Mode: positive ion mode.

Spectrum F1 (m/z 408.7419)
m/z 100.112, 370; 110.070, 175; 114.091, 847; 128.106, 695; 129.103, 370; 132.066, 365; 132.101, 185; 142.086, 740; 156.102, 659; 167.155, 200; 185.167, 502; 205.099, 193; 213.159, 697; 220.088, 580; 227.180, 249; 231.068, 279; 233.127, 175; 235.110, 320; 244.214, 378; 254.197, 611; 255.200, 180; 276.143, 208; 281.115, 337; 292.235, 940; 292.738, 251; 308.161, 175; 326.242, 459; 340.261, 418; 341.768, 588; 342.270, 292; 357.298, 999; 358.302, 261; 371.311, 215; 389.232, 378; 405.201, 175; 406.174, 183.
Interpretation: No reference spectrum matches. No formula scored well. Fragments with one fitting formula: 167.155 C10H19N2+, 100.112 C6H14N+. Elutes at 4.8 min.

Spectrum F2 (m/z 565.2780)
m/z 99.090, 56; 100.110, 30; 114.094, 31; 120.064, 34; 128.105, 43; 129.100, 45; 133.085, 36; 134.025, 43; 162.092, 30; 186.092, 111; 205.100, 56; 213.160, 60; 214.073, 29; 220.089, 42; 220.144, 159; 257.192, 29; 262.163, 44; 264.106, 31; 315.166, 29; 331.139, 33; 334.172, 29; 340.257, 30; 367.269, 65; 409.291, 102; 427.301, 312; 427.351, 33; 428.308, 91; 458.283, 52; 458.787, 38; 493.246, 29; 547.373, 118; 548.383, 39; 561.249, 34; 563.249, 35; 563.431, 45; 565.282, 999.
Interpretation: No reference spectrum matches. No formula scored well. Fragments with one fitting formula: 120.064 C4H10NO3+, 100.110 C6H14N+, 99.090 C5H11N2+. Elutes at 4.8 min.

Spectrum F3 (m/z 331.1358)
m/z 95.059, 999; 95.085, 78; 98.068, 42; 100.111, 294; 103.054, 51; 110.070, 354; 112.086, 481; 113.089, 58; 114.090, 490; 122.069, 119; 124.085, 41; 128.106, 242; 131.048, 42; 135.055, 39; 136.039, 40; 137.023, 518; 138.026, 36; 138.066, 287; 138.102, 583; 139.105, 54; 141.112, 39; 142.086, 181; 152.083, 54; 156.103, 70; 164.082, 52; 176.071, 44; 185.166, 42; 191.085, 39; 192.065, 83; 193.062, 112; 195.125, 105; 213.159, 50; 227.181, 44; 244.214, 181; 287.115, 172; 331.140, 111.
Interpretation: C16H19N4O4+; most likely C16H18N4O4 as [M+H]+. No structure assigned. A better scan would help confirm this. Elutes at 4.9 min.
Candidates for C16H18N4O4 [M+H]+, with the chance of each: CC1OC(c2cccc(O)c2O)=NC1C(=O)NCCc1cnc[nH]1: 0.13; something else: 0.87
Annotated peaks: 331.140 = C16H19N4O4+ precursor; 287.115 = C14H15N4O3+ (loss of C2H4O); 192.065 = C10H10NO3+ (loss of C6H9N3O); 176.071 = C10H10NO2+ (loss of C6H9N3O2); 142.086 = C7H12NO2+ (loss of C9H7N3O2); 138.102 = C7H12N3+ (loss of C9H7NO4); 138.066 = C6H8N3O+ (loss of C10H11NO3); 137.023 = C7H5O3+ (loss of C9H14N4O); 131.048 = C9H7O+; 128.106 = C7H14NO+; 124.085 = C6H10N3+; 122.069 = C6H8N3+; 114.090 = C6H12NO+; 112.086 = C5H10N3+; 110.070 = C5H8N3+; 103.054 = C8H7+; 100.111 = C6H14N+; 95.085 = C7H11+; 95.059 = C5H7N2+

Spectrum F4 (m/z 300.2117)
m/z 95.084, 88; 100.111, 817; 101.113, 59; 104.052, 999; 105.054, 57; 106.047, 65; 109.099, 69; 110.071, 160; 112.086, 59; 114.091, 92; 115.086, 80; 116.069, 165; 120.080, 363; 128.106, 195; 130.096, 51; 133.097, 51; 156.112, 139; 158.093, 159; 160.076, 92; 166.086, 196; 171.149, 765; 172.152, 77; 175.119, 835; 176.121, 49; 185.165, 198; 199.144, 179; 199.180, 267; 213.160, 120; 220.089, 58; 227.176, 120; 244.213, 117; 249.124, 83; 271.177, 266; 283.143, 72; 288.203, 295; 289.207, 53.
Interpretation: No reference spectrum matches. No formula scored well. Fragments with one fitting formula: 115.086 C5H11N2O+, 100.111 C6H14N+. Elutes at 4.9 min.

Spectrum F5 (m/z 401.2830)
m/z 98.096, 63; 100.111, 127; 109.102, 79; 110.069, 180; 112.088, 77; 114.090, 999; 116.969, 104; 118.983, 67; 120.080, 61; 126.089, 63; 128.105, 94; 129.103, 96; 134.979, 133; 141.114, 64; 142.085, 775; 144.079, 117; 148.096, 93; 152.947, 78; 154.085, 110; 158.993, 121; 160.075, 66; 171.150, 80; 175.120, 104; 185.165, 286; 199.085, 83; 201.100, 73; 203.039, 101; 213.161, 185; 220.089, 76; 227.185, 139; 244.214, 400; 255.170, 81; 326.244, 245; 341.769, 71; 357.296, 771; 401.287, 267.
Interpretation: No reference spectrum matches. No formula scored well. Mass differences fit CO2 to 357.296. Fragments with one fitting formula: 148.096 C6H14NO3+, 109.102 C8H13+, 100.111 C6H14N+, 98.096 C6H12N+. Elutes at 4.9 min.

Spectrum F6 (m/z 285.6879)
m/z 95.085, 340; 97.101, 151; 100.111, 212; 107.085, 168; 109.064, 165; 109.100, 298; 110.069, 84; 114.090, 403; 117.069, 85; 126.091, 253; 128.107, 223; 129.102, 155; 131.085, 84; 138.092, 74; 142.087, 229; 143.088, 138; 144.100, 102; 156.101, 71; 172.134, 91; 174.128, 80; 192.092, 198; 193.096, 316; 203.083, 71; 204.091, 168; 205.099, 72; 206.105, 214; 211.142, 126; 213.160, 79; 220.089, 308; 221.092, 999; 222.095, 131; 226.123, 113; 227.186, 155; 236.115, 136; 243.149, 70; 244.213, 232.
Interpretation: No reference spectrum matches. No formula scored well. Elutes at 5.0 min.

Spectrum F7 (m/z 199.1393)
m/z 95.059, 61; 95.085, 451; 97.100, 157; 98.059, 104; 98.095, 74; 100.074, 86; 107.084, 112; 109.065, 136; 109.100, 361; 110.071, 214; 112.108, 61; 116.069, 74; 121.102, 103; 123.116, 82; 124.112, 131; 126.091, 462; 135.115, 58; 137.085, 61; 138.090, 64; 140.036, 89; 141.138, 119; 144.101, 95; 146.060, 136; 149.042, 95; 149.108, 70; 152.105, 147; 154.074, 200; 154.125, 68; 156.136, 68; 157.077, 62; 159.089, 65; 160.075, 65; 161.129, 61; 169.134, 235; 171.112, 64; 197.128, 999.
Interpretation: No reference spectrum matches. No formula scored well. Fragments with one fitting formula: 124.112 C8H14N+. Elutes at 5.0 min.

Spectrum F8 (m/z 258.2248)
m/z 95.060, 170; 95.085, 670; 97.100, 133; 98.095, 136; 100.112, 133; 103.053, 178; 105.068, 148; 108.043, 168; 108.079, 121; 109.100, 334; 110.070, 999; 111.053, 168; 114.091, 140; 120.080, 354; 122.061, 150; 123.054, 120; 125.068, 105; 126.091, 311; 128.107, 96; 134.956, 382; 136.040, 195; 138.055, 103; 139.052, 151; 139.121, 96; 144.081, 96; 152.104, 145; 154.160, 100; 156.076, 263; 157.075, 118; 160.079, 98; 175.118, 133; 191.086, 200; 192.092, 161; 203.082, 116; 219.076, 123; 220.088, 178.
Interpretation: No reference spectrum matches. No formula scored well. Fragments with one fitting formula: 154.160 C10H20N+, 100.112 C6H14N+, 98.095 C6H12N+, 97.100 C7H13+. Elutes at 5.1 min.

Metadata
Species: Photorhabdus or Xenorhabdus
Acquired on: impact
Preparation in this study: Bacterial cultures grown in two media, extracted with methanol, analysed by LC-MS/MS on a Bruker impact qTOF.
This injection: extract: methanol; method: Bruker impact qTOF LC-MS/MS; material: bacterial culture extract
Data set: PhotoXeno Thai screen
Keywords: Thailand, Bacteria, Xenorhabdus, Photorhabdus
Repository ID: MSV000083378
